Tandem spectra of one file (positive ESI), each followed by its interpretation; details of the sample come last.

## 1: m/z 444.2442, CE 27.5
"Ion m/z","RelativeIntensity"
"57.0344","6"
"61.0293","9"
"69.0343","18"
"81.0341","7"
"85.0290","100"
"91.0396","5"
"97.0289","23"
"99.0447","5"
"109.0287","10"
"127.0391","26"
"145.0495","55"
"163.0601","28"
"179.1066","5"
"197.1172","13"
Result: Tentatively CCCCCCOC1OC(COC2OC(CO)C(O)C(O)C2O)C(O)C(O)C1O or a related isomer (C18H34O11, [M+NH4]+). Likely class: Fatty Acyls. Confidence 0.51.
Ranked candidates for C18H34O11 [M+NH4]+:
- CCCCCCOC1OC(CO)C(OC2OC(CO)C(O)C(O)C2O)C(O)C1O, p=0.25
- CCCCCCOC1OC(COC2OC(CO)C(O)C(O)C2O)C(O)C(O)C1O, p=0.04
- not listed, p=0.71
Fragment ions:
- m/z 197.1172 C11H17O3+
- m/z 179.1066 C11H15O2+
- m/z 163.0601 C6H11O5+
- m/z 145.0495 C6H9O4+
- m/z 127.0391 C6H7O3+
- m/z 109.0287 C6H5O2+
- m/z 99.0447 C5H7O2+
- m/z 97.0289 C5H5O2+
- m/z 91.0396 C3H7O3+
- m/z 85.0290 C4H5O2+
- m/z 81.0341 C5H5O+
- m/z 69.0343 C4H5O+
- m/z 61.0293 C2H5O2+
- m/z 57.0344 C3H5O+

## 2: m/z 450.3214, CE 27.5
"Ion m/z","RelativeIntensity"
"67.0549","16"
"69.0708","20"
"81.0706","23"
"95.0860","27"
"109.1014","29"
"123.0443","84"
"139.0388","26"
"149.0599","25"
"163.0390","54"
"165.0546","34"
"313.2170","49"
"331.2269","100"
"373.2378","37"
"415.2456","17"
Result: Ion C26H44NO5+, likely [M+NH4]+ of C26H40O5; structure open. Confidence 0.84.
Fragment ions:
- m/z 373.2378 C23H33O4+
- m/z 331.2269 C21H31O3+
- m/z 165.0546 C9H9O3+
- m/z 163.0390 C9H7O3+
- m/z 149.0599 C9H9O2+
- m/z 139.0388 C7H7O3+
- m/z 123.0443 C7H7O2+
- m/z 109.1014 C8H13+
- m/z 95.0860 C7H11+
- m/z 81.0706 C6H9+
- m/z 69.0708 C5H9+
- m/z 67.0549 C5H7+

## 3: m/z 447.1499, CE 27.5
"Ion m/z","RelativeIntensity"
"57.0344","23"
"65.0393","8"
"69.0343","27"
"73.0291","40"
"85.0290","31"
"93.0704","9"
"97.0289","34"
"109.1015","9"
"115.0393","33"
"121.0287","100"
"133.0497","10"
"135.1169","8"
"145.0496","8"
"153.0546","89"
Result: Likely Gaultherin, COC(=O)c1ccccc1OC1OC(COC2OCC(O)C(O)C2O)C(O)C(O)C1O or a close isomer (C19H26O12, [M+H]+). Confidence 0.75.
Ranked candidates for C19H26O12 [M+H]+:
- Gaultherin, COC(=O)c1ccccc1OC1OC(COC2OCC(O)C(O)C2O)C(O)C(O)C1O, p=0.75
- COc1ccccc1C(=O)OC1OC(COC2OCC(O)C(O)C2O)C(O)C(O)C1O (in silico), p=0.03
- not listed, p=0.22
Fragment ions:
- m/z 153.0546 C8H9O3+
- m/z 145.0496 C6H9O4+
- m/z 135.1169 C10H15+
- m/z 133.0497 C5H9O4+
- m/z 121.0287 C7H5O2+
- m/z 115.0393 C5H7O3+
- m/z 109.1015 C8H13+
- m/z 97.0289 C5H5O2+
- m/z 93.0704 C7H9+
- m/z 85.0290 C4H5O2+
- m/z 73.0291 C3H5O2+
- m/z 69.0343 C4H5O+
- m/z 65.0393 C5H5+
- m/z 57.0344 C3H5O+

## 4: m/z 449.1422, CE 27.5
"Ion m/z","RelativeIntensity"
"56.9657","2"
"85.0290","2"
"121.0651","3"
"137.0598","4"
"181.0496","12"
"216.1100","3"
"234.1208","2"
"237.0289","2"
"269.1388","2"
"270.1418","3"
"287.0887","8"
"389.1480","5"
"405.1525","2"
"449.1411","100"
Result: Mass differences fit CO2 to 405.1525, C6H10O5 to 287.0887. By mass alone: 137.0598 C8H9O2+, 121.0651 C8H9O+, 85.0290 C4H5O2+. Formula: undetermined. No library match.

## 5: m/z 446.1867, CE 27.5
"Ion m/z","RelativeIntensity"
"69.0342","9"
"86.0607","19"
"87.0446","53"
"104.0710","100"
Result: Candidate ion formulas, none certain: C16H32NO13+ (score 0.62, explains 64%). Assuming C16H32NO13+: fragments: 87.0446 C4H7O2+, 69.0342 C4H5O+. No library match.

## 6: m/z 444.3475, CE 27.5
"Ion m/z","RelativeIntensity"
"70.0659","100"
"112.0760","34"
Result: Ion C28H46NO3+, likely [M+H]+ of C28H45NO3; structure open. Confidence 0.74.
Fragment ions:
- m/z 112.0760 C6H10NO+
- m/z 70.0659 C4H8N+

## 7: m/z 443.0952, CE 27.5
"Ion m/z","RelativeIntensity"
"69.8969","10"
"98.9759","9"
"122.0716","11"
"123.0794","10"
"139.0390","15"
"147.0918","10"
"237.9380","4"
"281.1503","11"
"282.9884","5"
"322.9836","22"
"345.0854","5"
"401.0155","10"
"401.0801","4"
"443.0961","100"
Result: By mass alone: 147.0918 C9H11N2+, 139.0390 C7H7O3+, 122.0716 C6H8N3+. Candidate ion formulas, none certain: C19H19N6O3S2+ (score 0.10, explains 63%). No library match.

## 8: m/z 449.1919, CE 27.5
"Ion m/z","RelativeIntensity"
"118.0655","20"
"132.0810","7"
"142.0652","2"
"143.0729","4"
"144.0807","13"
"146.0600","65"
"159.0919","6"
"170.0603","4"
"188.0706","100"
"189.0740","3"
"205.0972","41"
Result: Candidate ion formulas, none certain: C22H29N2O8+ (score 0.83, explains 88%). Top candidate: [M+H]+ of C22H28N2O8. Assuming C22H29N2O8+: assigned ions: 205.0972 C11H13N2O2+, 188.0706 C11H10NO2+, 170.0603 C11H8NO+, 159.0919 C10H11N2+, 146.0600 C9H8NO+, 144.0807 C10H10N+, 132.0810 C9H10N+, 118.0655 C8H8N+. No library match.

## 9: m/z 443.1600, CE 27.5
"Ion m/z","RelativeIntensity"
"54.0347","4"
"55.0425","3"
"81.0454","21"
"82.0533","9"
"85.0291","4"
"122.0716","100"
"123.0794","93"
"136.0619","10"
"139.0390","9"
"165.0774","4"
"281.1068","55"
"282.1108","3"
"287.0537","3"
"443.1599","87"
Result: Tentative composition C18H27N4O7S+. Confidence 0.67.
Ranked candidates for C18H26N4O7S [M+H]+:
- Cc1ncc(Cn2c(C)c(CCOC3OC(CO)C(O)C(O)C3O)sc2=O)c(N)n1 (in silico), p=0.17
- not listed, p=0.83
Fragment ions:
- m/z 443.1599 precursor
- m/z 281.1068 C12H17N4O2S+
- m/z 165.0774 C7H9N4O+
- m/z 139.0390 C7H7O3+
- m/z 123.0794 C6H9N3+•
- m/z 122.0716 C6H8N3+
- m/z 85.0291 C4H5O2+
- m/z 81.0454 C4H5N2+

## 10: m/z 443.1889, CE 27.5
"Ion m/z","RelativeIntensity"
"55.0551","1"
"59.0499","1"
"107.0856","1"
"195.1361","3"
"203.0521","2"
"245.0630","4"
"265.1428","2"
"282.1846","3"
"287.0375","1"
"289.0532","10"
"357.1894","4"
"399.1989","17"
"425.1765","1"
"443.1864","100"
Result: Mass differences fit CO2 to 399.1989, C3H2O3 to 357.1894. By mass alone: 107.0856 C8H11+. Formula: undetermined. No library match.

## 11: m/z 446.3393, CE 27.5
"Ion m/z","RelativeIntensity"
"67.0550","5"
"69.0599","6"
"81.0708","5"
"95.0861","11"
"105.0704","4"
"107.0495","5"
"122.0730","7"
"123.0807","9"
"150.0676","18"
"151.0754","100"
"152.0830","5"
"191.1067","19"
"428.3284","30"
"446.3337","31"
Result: Mass differences fit H2O to 428.3284. Candidate ion formulas, none certain: C24H49NO4P+ (score 0.50, explains 88%). Top candidate: [M+H]+ of C24H48NO4P. Assuming C24H49NO4P+: assigned ions: 428.3284 C24H47NO3P+, 123.0807 C8H11O+, 107.0495 C7H7O+, 95.0861 C7H11+, 81.0708 C6H9+, 67.0550 C5H7+. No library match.

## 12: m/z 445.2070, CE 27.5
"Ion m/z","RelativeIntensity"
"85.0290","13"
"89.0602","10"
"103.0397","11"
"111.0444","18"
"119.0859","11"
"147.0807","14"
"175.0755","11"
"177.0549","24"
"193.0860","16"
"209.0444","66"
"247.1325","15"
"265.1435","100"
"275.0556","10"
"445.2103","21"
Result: Likely dihydrophaseic acid 4-O-glucoside, CC(C=CC1(O)C2(C)COC1(C)CC(OC1OC(CO)C(O)C(O)C1O)C2)=CC(=O)O or a close isomer (C21H32O10, [M+H]+). Confidence 0.75.
Ranked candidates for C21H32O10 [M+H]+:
- dihydrophaseic acid 4-O-glucoside, CC(C=CC1(O)C2(C)COC1(C)CC(OC1OC(CO)C(O)C(O)C1O)C2)=CC(=O)O, p=0.75
- CC1C2(OC3OC(CO)C(O)C(O)C3O)CC34CC(=O)OC3(CC(O)C4C)C1(C)CO2, p=0.06
- CC1C(=O)CC23CC(=O)OC2(CC(O)C3C)C1(C)COC1OC(CO)C(O)C(O)C1O, p=0.03
- not listed, p=0.16
Fragment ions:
- m/z 445.2103 precursor
- m/z 265.1435 C15H21O4+
- m/z 247.1325 C15H19O3+
- m/z 209.0444 C10H9O5+
- m/z 193.0860 C11H13O3+
- m/z 177.0549 C10H9O3+
- m/z 175.0755 C11H11O2+
- m/z 147.0807 C10H11O+
- m/z 119.0859 C9H11+
- m/z 111.0444 C6H7O2+
- m/z 103.0397 C4H7O3+
- m/z 89.0602 C4H9O2+
- m/z 85.0290 C4H5O2+

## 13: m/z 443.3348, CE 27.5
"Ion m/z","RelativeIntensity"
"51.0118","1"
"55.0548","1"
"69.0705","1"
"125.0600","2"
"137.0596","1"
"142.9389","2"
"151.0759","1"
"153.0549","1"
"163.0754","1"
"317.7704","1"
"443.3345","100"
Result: By mass alone: 153.0549 C8H9O3+, 151.0759 C9H11O2+, 125.0600 C7H9O2+, 55.0548 C4H7+. Formula: undetermined. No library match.

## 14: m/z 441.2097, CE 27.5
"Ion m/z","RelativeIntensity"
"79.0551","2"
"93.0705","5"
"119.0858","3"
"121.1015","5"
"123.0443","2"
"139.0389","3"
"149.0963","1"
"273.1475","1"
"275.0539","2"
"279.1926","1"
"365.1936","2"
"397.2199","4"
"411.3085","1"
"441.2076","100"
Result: Mass differences fit CO2 to 397.2199. By mass alone: 149.0963 C10H13O+, 139.0389 C7H7O3+, 123.0443 C7H7O2+, 121.1015 C9H13+, 119.0858 C9H11+. Formula: undetermined. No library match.

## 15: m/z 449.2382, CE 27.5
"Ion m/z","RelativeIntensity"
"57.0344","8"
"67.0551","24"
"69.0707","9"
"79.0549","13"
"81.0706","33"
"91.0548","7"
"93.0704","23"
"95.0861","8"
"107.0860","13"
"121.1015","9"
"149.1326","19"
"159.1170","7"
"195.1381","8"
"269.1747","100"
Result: Ion C21H37O10+, likely [M+H]+ of C21H36O10; structure open. Confidence 0.89.
Fragment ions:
- m/z 269.1747 C15H25O4+
- m/z 195.1381 C12H19O2+
- m/z 159.1170 C12H15+
- m/z 149.1326 C11H17+
- m/z 121.1015 C9H13+
- m/z 107.0860 C8H11+
- m/z 95.0861 C7H11+
- m/z 93.0704 C7H9+
- m/z 91.0548 C7H7+
- m/z 81.0706 C6H9+
- m/z 79.0549 C6H7+
- m/z 69.0707 C5H9+
- m/z 67.0551 C5H7+
- m/z 57.0344 C3H5O+

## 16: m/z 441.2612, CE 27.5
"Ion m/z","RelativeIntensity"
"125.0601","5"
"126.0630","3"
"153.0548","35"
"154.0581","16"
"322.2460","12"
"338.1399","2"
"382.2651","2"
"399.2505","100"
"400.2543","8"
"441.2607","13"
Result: Tentative composition C25H38NaO5+. Confidence 0.78.
Fragment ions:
- m/z 441.2607 precursor
- m/z 399.2505 C23H36NaO4+
- m/z 153.0548 C8H9O3+
- m/z 125.0601 C7H9O2+

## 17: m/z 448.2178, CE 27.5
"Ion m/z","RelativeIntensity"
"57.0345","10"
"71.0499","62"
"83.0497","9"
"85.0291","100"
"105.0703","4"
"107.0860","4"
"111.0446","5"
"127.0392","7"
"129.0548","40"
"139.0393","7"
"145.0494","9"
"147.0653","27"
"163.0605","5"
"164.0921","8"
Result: Tentatively CC1OC(OC2C(O)C(CO)OC(OCCc3ccccc3)C2O)C(O)C(O)C1O or a related isomer (C20H30O10, [M+NH4]+). Likely class: Organooxygen compounds. Confidence 0.52.
Ranked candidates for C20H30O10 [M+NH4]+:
- 2-Phenylethyl D-rutinoside, CC1OC(OCC2OC(OCCc3ccccc3)C(O)C(O)C2O)C(O)C(O)C1O, p=0.30
- CC1OC(OC2C(O)C(CO)OC(OCCc3ccccc3)C2O)C(O)C(O)C1O, p=0.05
- CC1OC(OC2C(OCCc3ccccc3)OC(CO)C(O)C2O)C(O)C(O)C1O, p=0.04
- not listed, p=0.61
Fragment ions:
- m/z 164.0921 C6H14NO4+
- m/z 163.0605 C6H11O5+
- m/z 147.0653 C6H11O4+
- m/z 145.0494 C6H9O4+
- m/z 139.0393 C7H7O3+
- m/z 129.0548 C6H9O3+
- m/z 127.0392 C6H7O3+
- m/z 111.0446 C6H7O2+
- m/z 107.0860 C8H11+
- m/z 105.0703 C8H9+
- m/z 85.0291 C4H5O2+
- m/z 83.0497 C5H7O+
- m/z 71.0499 C4H7O+
- m/z 57.0345 C3H5O+

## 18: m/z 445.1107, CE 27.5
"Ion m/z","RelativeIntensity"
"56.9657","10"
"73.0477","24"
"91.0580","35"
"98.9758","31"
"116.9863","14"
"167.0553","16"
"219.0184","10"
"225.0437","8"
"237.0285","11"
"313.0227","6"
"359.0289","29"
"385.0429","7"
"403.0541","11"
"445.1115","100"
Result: Formula: undetermined. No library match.

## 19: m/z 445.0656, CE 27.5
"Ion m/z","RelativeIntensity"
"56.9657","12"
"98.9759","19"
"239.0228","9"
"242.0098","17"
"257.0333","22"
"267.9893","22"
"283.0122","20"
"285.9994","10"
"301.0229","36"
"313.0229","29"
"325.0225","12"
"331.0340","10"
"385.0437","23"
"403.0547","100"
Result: Mass differences fit C2H2O to 403.0547, C2H4O2 to 385.0437, C5H8O4 to 313.0229, C6H10O5 to 283.0122. Formula: undetermined. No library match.

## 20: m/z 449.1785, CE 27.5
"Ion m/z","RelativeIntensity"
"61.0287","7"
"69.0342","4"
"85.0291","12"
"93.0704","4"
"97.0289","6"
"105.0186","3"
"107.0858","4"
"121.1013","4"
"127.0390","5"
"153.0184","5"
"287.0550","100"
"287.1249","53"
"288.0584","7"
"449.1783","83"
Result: Ion C21H30NaO9+, likely [M+Na]+ of C21H30O9; structure open.

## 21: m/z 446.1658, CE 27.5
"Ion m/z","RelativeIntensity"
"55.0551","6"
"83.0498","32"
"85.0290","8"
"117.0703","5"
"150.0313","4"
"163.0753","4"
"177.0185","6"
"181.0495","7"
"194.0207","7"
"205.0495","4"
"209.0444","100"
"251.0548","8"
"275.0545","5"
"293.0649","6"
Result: Tentative composition C19H28NO11+. Confidence 0.60.
Fragment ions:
- m/z 251.0548 C12H11O6+
- m/z 209.0444 C10H9O5+
- m/z 181.0495 C9H9O4+
- m/z 177.0185 C9H5O4+
- m/z 163.0753 C10H11O2+
- m/z 117.0703 C9H9+
- m/z 85.0290 C4H5O2+
- m/z 83.0498 C5H7O+
- m/z 55.0551 C4H7+

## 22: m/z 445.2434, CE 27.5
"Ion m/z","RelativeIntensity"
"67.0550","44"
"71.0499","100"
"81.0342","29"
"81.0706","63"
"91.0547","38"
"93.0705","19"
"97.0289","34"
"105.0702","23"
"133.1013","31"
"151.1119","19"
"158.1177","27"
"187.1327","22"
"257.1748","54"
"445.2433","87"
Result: By mass alone: 158.1177 C8H16NO2+, 151.1119 C10H15O+, 133.1013 C10H13+, 105.0702 C8H9+, 97.0289 C5H5O2+, 93.0705 C7H9+, 91.0547 C7H7+. Commonly read as 91.0547 (benzyl or tropylium), though other structures fit. Formula: undetermined. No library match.

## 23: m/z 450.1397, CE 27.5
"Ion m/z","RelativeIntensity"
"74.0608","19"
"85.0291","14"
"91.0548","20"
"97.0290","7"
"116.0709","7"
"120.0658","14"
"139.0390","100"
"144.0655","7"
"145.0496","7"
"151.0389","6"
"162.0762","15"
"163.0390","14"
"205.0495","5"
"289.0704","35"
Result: Ion C21H24NO10+, likely [M+H]+ of C21H23NO10; structure open. Confidence 0.87.
Fragment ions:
- m/z 289.0704 C15H13O6+
- m/z 205.0495 C11H9O4+
- m/z 163.0390 C9H7O3+
- m/z 162.0762 C6H12NO4+
- m/z 151.0389 C8H7O3+
- m/z 145.0496 C6H9O4+
- m/z 144.0655 C6H10NO3+
- m/z 139.0390 C7H7O3+
- m/z 120.0658 C4H10NO3+
- m/z 116.0709 C5H10NO2+
- m/z 97.0290 C5H5O2+
- m/z 91.0548 C7H7+
- m/z 85.0291 C4H5O2+
- m/z 74.0608 C3H8NO+

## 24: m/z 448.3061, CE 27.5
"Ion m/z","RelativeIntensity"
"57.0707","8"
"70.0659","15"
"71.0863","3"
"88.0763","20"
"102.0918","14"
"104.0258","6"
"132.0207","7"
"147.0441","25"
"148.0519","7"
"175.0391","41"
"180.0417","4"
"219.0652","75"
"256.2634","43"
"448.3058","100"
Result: Tentative composition C26H42NO5+. Confidence 0.51.
Fragment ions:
- m/z 448.3058 precursor
- m/z 256.2634 C16H34NO+
- m/z 219.0652 C12H11O4+
- m/z 175.0391 C10H7O3+
- m/z 147.0441 C9H7O2+
- m/z 102.0918 C5H12NO+
- m/z 88.0763 C4H10NO+
- m/z 70.0659 C4H8N+
- m/z 57.0707 C4H9+

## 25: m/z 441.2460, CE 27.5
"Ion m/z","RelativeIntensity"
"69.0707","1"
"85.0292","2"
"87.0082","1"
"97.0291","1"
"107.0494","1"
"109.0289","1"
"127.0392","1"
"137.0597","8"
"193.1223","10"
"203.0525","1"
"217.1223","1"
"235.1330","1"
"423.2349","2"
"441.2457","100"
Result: Mass differences fit H2O to 423.2349. Candidate ion formulas, none certain: C21H38NaO8+ (score 0.69, explains 83%). Top candidate: [M+Na]+ of C21H38O8. Assuming C21H38NaO8+: main product ions: 423.2349 C21H36NaO7+, 235.1330 C14H19O3+, 217.1223 C14H17O2+, 203.0525 C6H12NaO6+, 193.1223 C12H17O2+, 137.0597 C8H9O2+, 127.0392 C6H7O3+, 109.0289 C6H5O2+, 107.0494 C7H7O+, 97.0291 C5H5O2+, 87.0082 C3H3O3+, 85.0292 C4H5O2+, 69.0707 C5H9+. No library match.

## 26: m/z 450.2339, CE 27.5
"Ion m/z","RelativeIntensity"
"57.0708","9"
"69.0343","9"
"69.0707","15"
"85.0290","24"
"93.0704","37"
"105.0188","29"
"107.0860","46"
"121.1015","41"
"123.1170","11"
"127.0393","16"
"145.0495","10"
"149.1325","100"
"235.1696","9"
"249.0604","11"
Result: Tentative composition C20H36NO10+. Confidence 0.83.
Fragment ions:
- m/z 249.0604 C9H13O8+
- m/z 235.1696 C15H23O2+
- m/z 149.1325 C11H17+
- m/z 145.0495 C6H9O4+
- m/z 127.0393 C6H7O3+
- m/z 123.1170 C9H15+
- m/z 121.1015 C9H13+
- m/z 107.0860 C8H11+
- m/z 105.0188 C3H5O4+
- m/z 93.0704 C7H9+
- m/z 85.0290 C4H5O2+
- m/z 69.0707 C5H9+
- m/z 69.0343 C4H5O+
- m/z 57.0708 C4H9+

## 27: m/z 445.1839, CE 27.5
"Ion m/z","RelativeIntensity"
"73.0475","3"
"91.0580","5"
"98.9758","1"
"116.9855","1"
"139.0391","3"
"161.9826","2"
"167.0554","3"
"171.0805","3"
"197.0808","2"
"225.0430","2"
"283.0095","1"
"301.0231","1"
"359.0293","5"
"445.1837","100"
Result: By mass alone: 139.0391 C7H7O3+. Formula: undetermined. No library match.

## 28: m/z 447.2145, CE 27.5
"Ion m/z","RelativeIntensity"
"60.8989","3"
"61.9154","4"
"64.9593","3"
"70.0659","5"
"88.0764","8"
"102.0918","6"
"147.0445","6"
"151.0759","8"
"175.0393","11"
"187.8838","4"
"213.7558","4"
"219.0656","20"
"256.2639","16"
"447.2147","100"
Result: By mass alone: 151.0759 C9H11O2+, 102.0918 C5H12NO+. Formula: undetermined. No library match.

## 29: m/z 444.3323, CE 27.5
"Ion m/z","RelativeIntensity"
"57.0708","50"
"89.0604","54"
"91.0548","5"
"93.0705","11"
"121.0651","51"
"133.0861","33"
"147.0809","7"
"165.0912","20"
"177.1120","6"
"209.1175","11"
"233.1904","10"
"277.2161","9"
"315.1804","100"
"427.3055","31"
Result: [M+NH4]+ of C24H42O6, probably CC(C)(C)CC(C)(C)c1ccc(OCCOCCOCCOCCOCCO)cc1. Likely class: Benzene and substituted derivatives. Confidence 0.77.
Ranked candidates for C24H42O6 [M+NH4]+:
- CC(C)(C)CC(C)(C)c1ccc(OCCOCCOCCOCCOCCO)cc1, p=0.77
- not listed, p=0.23
Fragment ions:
- m/z 427.3055 C24H43O6+
- m/z 315.1804 C16H27O6+
- m/z 233.1904 C16H25O+
- m/z 209.1175 C12H17O3+
- m/z 165.0912 C10H13O2+
- m/z 147.0809 C10H11O+
- m/z 121.0651 C8H9O+
- m/z 93.0705 C7H9+
- m/z 91.0548 C7H7+
- m/z 57.0708 C4H9+

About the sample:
Study organism: Ardisia japonica
MS platform: Q Exactive
Dataset: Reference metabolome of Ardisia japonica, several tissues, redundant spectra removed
